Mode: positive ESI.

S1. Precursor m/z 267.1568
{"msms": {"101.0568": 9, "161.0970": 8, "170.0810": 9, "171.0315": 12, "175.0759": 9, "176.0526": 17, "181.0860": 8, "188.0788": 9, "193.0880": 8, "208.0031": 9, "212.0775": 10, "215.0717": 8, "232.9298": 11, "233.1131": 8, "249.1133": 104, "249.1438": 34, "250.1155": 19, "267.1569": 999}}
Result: The ion is C13H24NaO4+. A better scan would help confirm this. Retention time: 2.9 min.

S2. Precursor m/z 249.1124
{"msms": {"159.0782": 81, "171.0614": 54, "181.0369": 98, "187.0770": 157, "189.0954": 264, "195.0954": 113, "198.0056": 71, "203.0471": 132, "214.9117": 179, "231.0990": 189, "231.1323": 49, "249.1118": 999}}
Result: Tentative composition C14H17O4+. A better scan would help confirm this. Retention time: 2.9 min.

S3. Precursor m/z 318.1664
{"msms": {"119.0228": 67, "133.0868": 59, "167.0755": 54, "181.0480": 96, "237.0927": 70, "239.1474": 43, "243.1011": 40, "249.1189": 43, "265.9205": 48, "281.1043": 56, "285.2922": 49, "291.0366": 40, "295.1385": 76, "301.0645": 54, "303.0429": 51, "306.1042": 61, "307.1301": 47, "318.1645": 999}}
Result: Tentative composition C16H25NNaO4+. Another ion of the same compound would help confirm this. Retention time: 3.0 min.

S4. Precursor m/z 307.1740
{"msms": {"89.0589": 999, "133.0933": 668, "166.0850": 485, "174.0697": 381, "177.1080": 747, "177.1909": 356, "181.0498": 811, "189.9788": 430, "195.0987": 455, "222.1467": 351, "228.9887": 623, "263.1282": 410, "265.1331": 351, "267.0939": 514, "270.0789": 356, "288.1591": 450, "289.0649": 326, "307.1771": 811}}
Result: By mass alone: 89.0589 C4H9O2+. Often a marker: 89.0589 (polyethylene glycol unit); isomers are possible. No formula scored well. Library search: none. Retention time: 3.0 min.

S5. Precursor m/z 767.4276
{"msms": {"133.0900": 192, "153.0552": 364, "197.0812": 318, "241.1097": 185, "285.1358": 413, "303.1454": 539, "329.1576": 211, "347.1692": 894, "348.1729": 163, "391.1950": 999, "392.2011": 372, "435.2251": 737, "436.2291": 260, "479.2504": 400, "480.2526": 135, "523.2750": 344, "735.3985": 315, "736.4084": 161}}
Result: Precursor loses CH4O to 735.3985. No formula scored well. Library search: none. Retention time: 3.0 min.

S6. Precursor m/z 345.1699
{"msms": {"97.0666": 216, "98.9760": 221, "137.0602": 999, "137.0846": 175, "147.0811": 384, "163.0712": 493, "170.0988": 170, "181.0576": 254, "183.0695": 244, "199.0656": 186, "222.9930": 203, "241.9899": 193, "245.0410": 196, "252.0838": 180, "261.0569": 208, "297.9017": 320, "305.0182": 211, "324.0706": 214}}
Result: Tentative composition C20H25O5+. Some main peaks are unassigned, so the spectrum may be mixed. Retention time: 3.0 min.

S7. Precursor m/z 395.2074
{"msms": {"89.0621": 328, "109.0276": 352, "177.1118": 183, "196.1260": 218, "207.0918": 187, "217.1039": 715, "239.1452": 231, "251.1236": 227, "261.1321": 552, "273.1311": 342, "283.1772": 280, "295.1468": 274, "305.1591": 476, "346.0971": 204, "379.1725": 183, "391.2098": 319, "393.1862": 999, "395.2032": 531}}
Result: Tentative composition C19H32NaO7+. Another ion of the same compound would help confirm this. Confidence 0.64. Retention time: 3.0 min.
Annotated peaks: 177.1118 C8H17O4+ | 239.1452 C17H19O+ | 251.1236 C12H20NaO4+ | 283.1772 C12H27O7+ | 379.1725 C18H28NaO7+ (CH4 lost) | 395.2032 C19H32NaO7+ (precursor)

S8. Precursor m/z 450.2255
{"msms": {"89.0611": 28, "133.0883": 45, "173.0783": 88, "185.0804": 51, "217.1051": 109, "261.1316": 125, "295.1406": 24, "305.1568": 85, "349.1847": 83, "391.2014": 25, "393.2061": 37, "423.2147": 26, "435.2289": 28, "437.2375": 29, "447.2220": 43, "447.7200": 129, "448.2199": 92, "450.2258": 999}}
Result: Precursor loses HCN to 423.2147. By mass alone: 89.0611 C4H9O2+. Often a marker: 89.0611 (polyethylene glycol unit); isomers are possible. No formula scored well. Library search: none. Retention time: 3.0 min.

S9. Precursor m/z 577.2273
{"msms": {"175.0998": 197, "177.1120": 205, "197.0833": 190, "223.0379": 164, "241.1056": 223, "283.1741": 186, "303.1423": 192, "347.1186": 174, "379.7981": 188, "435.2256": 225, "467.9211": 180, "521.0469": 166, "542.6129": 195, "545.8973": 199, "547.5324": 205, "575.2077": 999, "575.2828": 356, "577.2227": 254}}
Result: Tentative composition C27H38NaO12+. Another ion of the same compound would help confirm this. Retention time: 3.1 min.

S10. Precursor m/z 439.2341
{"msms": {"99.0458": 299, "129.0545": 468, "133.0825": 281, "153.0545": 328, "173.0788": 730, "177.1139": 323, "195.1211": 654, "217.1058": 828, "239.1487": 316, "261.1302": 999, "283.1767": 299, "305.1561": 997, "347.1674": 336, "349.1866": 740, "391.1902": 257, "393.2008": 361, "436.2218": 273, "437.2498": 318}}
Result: By mass alone: 99.0458 C5H7O2+. Formula candidates: C24H31N4O4+, score 0.12. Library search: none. Retention time: 3.1 min.

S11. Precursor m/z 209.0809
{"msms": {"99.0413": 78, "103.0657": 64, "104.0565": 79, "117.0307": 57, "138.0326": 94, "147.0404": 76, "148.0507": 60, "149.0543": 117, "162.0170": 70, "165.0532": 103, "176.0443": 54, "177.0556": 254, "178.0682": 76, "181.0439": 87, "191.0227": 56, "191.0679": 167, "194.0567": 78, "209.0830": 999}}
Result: Ion C11H13O4+, likely [M+H]+ of C11H12O4; structure open. Retention time: 3.1 min.

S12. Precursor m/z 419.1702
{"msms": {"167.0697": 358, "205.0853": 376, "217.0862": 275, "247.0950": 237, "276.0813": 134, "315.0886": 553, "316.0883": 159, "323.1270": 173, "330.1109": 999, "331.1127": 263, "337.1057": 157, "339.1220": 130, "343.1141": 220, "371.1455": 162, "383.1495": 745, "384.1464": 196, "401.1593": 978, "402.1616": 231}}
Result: [M+H]+ of C22H26O8; best candidate, uncertain: syringaresinol, COc1cc(C2OCC3C(c4cc(OC)c(O)c(OC)c4)OCC23)cc(OC)c1O. Confidence 0.63. Retention time: 3.1 min.
Ranked candidates for C22H26O8 [M+H]+: syringaresinol, COc1cc(C2OCC3C(c4cc(OC)c(O)c(OC)c4)OCC23)cc(OC)c1O (63%) | something else (37%)
Annotated peaks: 167.0697 C9H11O3+ | 205.0853 C12H13O3+ | 217.0862 C13H13O3+ | 247.0950 C14H15O4+ | 315.0886 C17H15O6+ | 323.1270 C20H19O4+ (C2H8O4 lost) | 337.1057 C20H17O5+ (C2H10O3 lost) | 339.1220 C20H19O5+ (C2H8O3 lost) | 343.1141 C19H19O6+ (C3H8O2 lost) | 371.1455 C21H23O6+ (CH4O2 lost) | 383.1495 C22H23O6+ (2 H2O lost) | 401.1593 C22H25O7+ (H2O lost)

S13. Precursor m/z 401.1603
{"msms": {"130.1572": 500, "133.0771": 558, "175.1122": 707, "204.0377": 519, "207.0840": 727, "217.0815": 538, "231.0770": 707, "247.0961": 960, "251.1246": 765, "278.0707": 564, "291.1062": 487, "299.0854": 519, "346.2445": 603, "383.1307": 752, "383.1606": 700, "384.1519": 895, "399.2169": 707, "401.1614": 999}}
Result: Tentative composition C22H25O7+. A better scan would help confirm this. Some main peaks are unassigned, so the spectrum may be mixed. Retention time: 3.1 min.

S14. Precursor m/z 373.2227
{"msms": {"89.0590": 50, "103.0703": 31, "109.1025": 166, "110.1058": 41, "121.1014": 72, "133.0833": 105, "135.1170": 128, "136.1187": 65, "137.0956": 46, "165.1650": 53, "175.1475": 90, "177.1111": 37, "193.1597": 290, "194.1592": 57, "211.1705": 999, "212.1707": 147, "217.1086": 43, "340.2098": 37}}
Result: Tentatively CC1=C(CCC(C)OC2OC(CO)C(O)C(O)C2O)C(C)(C)CC(=O)C1 or a related isomer (C19H32O7, [M+H]+). Likely class: Fatty Acyls. Confidence 0.53. Retention time: 3.1 min.
Ranked candidates for C19H32O7 [M+H]+: CC1=C(CCC(C)OC2OC(CO)C(O)C(O)C2O)C(C)(C)CC(=O)C1 (53%) | something else (47%)
Annotated peaks: 89.0590 C4H9O2+ | 109.1025 C8H13+ | 121.1014 C9H13+ | 135.1170 C10H15+ | 137.0956 C9H13O+ | 165.1650 C12H21+ | 175.1475 C13H19+ | 193.1597 C13H21O+ | 211.1705 C13H23O2+ | 217.1086 C10H17O5+

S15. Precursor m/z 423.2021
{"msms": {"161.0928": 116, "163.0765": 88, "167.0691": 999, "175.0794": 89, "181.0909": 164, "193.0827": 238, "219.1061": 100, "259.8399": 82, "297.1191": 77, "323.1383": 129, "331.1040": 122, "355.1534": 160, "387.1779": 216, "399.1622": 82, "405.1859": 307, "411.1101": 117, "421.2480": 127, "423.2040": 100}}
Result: Tentative composition C22H31O8+. Confidence 0.59. Retention time: 3.1 min.
Ranked candidates for C22H30O8 [M+H]+: 5,5'-Dimethoxysecoisolariciresinol, COc1cc(CC(CO)C(CO)Cc2cc(OC)c(O)c(OC)c2)cc(OC)c1O (38%) | something else (62%)
Annotated peaks: 163.0765 C10H11O2+ | 167.0691 C9H11O3+ | 355.1534 C21H23O5+ (CH8O3 lost) | 387.1779 C22H27O6+ (2 H2O lost) | 423.2040 C22H31O8+ (precursor)

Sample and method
Organism or sample type: Homo sapiens
Mass spectrometer: maXis
Run details: extract: ethanol-water 1:1; material: facial skin swab; method: C18 reverse phase, ESI positive, maXis; clinical group: healthy
Dataset: Shiseido skin samples
Keywords: skin, beauty products
